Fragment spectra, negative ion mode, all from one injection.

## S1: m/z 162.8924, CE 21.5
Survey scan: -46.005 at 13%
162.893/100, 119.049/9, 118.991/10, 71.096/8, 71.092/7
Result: Reads as inorganic or metal-containing ion. This scan alone may not settle the call. Observed at 24.2 min.

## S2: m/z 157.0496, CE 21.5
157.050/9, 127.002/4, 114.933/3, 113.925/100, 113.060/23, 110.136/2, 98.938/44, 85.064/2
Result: Reads as inorganic or metal-containing ion. The spectrum may be mixed. Observed at 24.2 min.

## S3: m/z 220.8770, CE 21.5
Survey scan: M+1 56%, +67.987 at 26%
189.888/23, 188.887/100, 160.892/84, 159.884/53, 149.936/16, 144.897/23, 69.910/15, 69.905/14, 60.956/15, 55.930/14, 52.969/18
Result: Reads as inorganic or metal-containing ion. Observed at 24.2 min.

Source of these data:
Organism: Solanum lycopersicum
Acquired on: Thermo Q Exactive Plus Orbitrap
This injection: treatment: hypoxia (48 h waterlogging); material: roots; extract: isopropanol/chloroform/methanol lipid extraction; strain: Moneymaker; method: C30 reversed phase, negative mode; chromatography: Reversed phase; Thermo Accucore C30 (150 x 2.1mm,2.6um)
Title: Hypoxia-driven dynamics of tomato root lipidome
